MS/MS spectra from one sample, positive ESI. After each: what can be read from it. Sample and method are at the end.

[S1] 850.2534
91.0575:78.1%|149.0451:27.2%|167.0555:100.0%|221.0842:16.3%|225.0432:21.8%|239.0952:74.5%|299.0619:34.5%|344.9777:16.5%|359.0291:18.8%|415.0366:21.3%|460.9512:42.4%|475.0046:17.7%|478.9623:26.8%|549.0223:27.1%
Likely siloxane background ion. (p = 0.95). Eluted at 694 s.

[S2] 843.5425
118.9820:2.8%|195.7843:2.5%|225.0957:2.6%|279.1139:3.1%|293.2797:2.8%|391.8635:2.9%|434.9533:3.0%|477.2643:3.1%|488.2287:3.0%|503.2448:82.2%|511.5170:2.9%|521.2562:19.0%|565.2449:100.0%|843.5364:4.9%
Best ion formula, uncertain: C53H71N4O5+. (p = 0.54). Eluted at 794 s.

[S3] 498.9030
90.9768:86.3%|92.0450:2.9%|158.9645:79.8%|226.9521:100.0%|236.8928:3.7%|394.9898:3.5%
Probably not a sample metabolite as such: salt cluster ion, C7H3O10F6Na6+. (p = 0.96). Eluted at 728 s.

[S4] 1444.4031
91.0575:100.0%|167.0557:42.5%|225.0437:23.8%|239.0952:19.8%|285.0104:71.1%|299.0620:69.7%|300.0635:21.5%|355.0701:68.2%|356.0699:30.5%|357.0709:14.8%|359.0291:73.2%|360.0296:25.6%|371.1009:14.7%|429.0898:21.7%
Likely siloxane background ion. (p = 0.95). Eluted at 803 s.

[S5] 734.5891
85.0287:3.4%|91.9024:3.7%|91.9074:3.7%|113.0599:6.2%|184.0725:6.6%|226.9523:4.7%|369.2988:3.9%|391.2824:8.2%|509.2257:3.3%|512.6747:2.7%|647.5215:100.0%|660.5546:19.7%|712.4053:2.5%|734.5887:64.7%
Candidate ion formulas, none certain: C42H81NNaO7+ (score 0.12, explains 65%). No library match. Eluted at 771 s.

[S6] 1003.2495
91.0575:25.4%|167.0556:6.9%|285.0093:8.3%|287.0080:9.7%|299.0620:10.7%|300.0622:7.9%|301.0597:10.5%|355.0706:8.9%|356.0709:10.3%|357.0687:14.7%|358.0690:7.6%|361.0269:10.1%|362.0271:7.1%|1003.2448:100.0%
No confident formula. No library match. Eluted at 733 s.

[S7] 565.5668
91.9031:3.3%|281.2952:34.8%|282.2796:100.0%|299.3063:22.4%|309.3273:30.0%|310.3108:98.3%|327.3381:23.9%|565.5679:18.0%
Likely N-[2-(hexadecanoylamino)ethyl]octadecanamide, CCCCCCCCCCCCCCCCCC(=O)NCCNC(=O)CCCCCCCCCCCCCCC or a close isomer (C36H72N2O2, [M+H]+). (p = 0.73). Eluted at 736 s.
Ranked candidates for C36H72N2O2 [M+H]+: N-[2-(hexadecanoylamino)ethyl]octadecanamide, CCCCCCCCCCCCCCCCCC(=O)NCCNC(=O)CCCCCCCCCCCCCCC (73%) | not listed (27%)

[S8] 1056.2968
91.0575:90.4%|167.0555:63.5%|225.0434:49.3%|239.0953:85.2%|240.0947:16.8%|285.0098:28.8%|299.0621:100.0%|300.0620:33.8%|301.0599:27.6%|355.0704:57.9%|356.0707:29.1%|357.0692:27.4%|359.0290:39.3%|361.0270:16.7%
Likely siloxane background ion. (p = 0.95). Eluted at 807 s.

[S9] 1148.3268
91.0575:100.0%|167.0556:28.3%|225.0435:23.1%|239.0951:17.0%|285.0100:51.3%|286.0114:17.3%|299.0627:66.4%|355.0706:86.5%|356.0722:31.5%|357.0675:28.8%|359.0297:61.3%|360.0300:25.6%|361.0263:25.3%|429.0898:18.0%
Likely siloxane background ion. (p = 0.95). Eluted at 771 s.

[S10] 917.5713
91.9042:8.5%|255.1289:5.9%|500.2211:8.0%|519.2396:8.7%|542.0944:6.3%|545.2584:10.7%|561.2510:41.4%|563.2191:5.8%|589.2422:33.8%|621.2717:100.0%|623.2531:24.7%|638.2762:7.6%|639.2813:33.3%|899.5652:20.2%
Precursor loses H2O to 899.5652. Best ion formula, uncertain: C56H77N4O7+. This scan alone may not settle the call. (p = 0.63). Eluted at 673 s.
Ranked candidates for C56H76N4O7 [M+H]+: C=Cc1c(C)c2cc3nc(c4c5nc(cc6[nH]c(cc1[nH]2)c(C)c6CC)C(C)=C5C(=O)OC4(OC)C(=O)OC)C(CCC(=O)OCC=C(C)CCCC(C)CCCC(C)CCCC(C)C)C3C (22%) | C=Cc1c2[nH]c(c1C)C=C1N=C(C(=C(O)C(=O)OC)C3=NC(=CC4=NC(=C2)C(C)=C4CC)C(C)=C3C(=O)OC)C(CCC(=O)OCC=C(C)CCCC(C)CCCC(C)CCCC(C)C)C1C (15%) | not listed (63%)

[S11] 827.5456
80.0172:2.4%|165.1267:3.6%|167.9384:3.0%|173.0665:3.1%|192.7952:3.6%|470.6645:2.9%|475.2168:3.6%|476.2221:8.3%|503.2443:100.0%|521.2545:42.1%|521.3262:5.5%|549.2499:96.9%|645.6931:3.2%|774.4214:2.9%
Best ion formula, uncertain: C53H71N4O4+. (p = 0.66). Eluted at 810 s.
Ranked candidates for C53H70N4O4 [M+H]+: C=Cc1c(C)c2cc3nc(c4c5[nH]c(cc6nc(cc1[nH]2)C(C)=C6CC)c(C)c5C(=O)C4=O)C(CCC(=O)OCC=C(C)CCCC(C)CCCC(C)CCCC(C)C)C3C (in silico) (8%) | C=Cc1c(C)c2cc3nc(c4c5[nH]c(cc6nc(cc1[nH]2)C(C=O)=C6CC)c(C)c5C(=O)C4)C(CCC(=O)OCC=C(C)CCCC(C)CCCC(C)CCCC(C)C)C3C (in silico) (7%) | not listed (85%)

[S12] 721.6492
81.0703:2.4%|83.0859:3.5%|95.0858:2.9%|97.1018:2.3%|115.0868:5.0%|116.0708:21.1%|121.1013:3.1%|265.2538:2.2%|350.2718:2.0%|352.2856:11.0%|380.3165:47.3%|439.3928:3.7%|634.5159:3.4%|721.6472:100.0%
Small ions: 121.1013 C9H13+, 116.0708 C5H10NO2+, 115.0868 C5H11N2O+, 95.0858 C7H11+, 83.0859 C6H11+, 81.0703 C6H9+. No confident formula. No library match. Eluted at 786 s.

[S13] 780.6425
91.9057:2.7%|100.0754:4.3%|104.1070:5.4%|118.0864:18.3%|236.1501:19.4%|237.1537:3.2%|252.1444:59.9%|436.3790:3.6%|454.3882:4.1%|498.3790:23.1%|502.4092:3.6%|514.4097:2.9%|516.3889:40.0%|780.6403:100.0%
Small ions: 118.0864 C5H12NO2+, 104.1070 C5H14NO+. No confident formula. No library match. Eluted at 736 s.

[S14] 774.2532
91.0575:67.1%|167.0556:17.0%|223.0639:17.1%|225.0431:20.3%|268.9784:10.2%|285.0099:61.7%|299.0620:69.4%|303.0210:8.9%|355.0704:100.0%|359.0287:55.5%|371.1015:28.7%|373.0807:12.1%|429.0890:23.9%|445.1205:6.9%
Likely siloxane background ion. (p = 0.95). Eluted at 715 s.

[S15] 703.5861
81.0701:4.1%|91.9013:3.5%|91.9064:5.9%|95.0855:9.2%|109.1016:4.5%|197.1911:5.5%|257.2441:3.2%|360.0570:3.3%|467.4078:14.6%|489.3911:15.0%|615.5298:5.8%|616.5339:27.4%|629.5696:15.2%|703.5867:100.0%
Composition C42H80NaO6+; not identified further. (p = 0.99). Eluted at 770 s.

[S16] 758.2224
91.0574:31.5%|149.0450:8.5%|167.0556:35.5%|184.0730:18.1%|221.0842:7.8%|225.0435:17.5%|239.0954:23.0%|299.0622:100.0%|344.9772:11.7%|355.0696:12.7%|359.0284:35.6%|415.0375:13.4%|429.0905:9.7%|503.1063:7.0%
Likely siloxane background ion. (p = 0.95). Eluted at 679 s.

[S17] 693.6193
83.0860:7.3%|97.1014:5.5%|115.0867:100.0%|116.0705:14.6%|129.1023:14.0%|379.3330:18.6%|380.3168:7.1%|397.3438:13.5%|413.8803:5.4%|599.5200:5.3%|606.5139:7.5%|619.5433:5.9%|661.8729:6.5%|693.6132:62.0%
Likely formula C42H80N2O5 ([M+H]+, ion C42H81N2O5+). Class: Carboxylic acids and derivatives. (p = 0.86). Eluted at 681 s.
Ranked candidates for C42H80N2O5 [M+H]+: CCCCCCCCCC=CCCCCCCCC(=O)OC(CCCCCCCCC)CCCCCCCC(=O)NC(CCCN)C(=O)O (30%) | CCCCCCCCCCCCCCCC(CC(=O)NC(CCCN)C(=O)O)OC(=O)CCCCCCCCCC1CC1CCCCCC (10%) | not listed (60%)

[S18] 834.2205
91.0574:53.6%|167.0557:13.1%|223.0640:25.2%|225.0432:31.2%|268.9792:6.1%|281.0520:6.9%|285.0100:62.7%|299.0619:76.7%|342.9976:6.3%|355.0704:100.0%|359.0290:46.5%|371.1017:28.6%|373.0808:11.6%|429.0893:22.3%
Likely siloxane background ion. (p = 0.95). Eluted at 715 s.

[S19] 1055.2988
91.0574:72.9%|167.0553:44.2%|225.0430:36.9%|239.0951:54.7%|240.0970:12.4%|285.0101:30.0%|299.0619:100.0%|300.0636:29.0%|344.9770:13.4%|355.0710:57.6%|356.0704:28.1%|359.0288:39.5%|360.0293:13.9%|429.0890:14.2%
Likely siloxane background ion. (p = 0.95). Eluted at 821 s.

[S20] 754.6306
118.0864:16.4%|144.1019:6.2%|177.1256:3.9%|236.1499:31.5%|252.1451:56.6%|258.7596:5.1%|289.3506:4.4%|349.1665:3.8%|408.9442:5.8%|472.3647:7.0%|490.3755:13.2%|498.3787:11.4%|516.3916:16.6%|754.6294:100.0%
Small ions: 118.0864 C5H12NO2+. Candidate ion formulas, none certain: C43H84N3O7+ (score 0.13, explains 83%). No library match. Eluted at 766 s.

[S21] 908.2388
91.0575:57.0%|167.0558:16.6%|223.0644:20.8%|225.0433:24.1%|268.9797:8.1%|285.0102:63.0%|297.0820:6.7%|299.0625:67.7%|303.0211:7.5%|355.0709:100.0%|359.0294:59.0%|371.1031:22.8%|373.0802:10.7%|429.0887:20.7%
Likely siloxane background ion. (p = 0.95). Eluted at 781 s.

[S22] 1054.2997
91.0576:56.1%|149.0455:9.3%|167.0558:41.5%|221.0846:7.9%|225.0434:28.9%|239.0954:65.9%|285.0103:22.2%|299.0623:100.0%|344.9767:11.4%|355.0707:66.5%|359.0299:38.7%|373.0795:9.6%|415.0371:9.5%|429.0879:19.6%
Likely siloxane background ion. (p = 0.95). Eluted at 765 s.

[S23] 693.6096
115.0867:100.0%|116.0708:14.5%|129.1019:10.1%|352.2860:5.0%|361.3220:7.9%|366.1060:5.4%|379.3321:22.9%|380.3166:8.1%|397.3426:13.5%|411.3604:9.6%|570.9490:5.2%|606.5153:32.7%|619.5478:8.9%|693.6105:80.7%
Likely formula C42H80N2O5 ([M+H]+, ion C42H81N2O5+). This scan alone may not settle the call. (p = 0.72). Eluted at 670 s.
Ranked candidates for C42H80N2O5 [M+H]+: CCCCCCCCC=CCCCCCCCC(=O)OC(CCCCCCCCCC)CCCCCCCC(=O)NC(CCCN)C(=O)O (10%) | CCCCCCCCC=CCCCCCCCC(=O)OC(CCCCCCCCCCCCCCCC)CC(=O)NC(CCCN)C(=O)O (in silico) (5%) | CCCCCCCCCCCCCCCC(CC(=O)NC(CCCN)C(=O)O)OC(=O)CCCCCCCCCC1CC1CCCCCC (3%) | not listed (82%)

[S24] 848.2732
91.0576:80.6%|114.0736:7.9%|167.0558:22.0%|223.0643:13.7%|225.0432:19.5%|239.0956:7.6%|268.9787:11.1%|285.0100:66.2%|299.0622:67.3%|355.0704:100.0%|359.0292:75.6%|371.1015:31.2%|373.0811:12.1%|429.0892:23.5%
Likely siloxane background ion. (p = 0.95). Eluted at 786 s.

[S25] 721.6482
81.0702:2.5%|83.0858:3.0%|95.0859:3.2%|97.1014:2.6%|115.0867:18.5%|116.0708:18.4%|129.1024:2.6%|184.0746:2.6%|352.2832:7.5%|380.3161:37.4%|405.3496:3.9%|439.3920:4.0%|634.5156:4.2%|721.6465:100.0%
Small ions: 116.0708 C5H10NO2+, 115.0867 C5H11N2O+, 97.1014 C7H13+, 95.0859 C7H11+, 83.0858 C6H11+, 81.0702 C6H9+. No confident formula. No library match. Eluted at 822 s.

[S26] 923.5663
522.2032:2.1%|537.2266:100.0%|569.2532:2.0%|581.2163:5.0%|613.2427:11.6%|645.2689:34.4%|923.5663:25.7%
Likely formula C56H76N4O6 ([M+Na]+, ion C56H76N4NaO6+). Another ion of the same compound would help confirm this. (p = 0.87). Eluted at 755 s.

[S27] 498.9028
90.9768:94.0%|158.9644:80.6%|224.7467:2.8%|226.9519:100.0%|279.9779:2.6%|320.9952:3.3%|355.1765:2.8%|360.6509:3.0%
Probably not a sample metabolite as such: salt cluster ion, C7H3O10F6Na6+. (p = 0.96). Eluted at 765 s.

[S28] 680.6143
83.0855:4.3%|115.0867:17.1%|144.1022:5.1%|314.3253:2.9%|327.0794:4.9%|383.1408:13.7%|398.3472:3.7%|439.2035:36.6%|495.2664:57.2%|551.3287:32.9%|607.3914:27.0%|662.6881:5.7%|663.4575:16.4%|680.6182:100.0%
Small ions: 115.0867 C5H11N2O+, 83.0855 C6H11+. No confident formula. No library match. Eluted at 706 s.

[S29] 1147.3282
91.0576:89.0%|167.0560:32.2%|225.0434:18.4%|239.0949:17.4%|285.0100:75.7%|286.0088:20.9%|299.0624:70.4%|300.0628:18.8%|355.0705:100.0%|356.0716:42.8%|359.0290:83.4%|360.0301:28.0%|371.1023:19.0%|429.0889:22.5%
Likely siloxane background ion. (p = 0.95). Eluted at 777 s.

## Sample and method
MS platform: Q Exactive
Run type: blank
Dataset: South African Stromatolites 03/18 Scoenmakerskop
